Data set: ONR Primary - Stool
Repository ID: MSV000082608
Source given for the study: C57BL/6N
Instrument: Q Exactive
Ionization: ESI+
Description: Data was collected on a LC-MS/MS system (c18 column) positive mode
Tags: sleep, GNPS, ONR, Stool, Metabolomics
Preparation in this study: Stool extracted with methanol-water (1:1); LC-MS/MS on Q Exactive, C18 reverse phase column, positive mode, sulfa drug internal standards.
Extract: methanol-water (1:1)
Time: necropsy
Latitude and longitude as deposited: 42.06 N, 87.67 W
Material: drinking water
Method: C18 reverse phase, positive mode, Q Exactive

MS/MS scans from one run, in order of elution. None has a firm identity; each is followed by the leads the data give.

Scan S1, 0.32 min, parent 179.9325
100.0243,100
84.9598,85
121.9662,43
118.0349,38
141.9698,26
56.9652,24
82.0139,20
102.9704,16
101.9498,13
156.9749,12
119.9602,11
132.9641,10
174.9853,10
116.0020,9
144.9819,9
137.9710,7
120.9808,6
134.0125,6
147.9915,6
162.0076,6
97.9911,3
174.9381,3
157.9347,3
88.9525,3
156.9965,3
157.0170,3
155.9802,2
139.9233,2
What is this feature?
Reads as inorganic or metal-containing ion. Estimated probability 0.65.

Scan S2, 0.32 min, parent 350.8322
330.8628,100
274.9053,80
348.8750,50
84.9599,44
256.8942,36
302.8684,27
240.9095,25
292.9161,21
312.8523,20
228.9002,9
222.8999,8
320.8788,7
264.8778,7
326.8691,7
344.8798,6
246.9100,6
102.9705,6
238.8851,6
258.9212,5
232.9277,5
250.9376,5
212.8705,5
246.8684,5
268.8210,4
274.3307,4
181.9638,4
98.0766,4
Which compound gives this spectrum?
Reads as inorganic or metal-containing ion. Estimated probability 0.80.

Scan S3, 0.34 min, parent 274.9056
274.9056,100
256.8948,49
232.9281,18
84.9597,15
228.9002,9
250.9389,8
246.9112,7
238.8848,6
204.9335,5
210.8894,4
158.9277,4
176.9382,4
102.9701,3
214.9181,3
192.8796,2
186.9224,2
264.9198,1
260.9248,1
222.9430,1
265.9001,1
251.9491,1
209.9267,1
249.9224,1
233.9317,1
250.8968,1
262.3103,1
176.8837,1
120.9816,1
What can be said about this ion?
Reads as inorganic or metal-containing ion. Estimated probability 0.65.
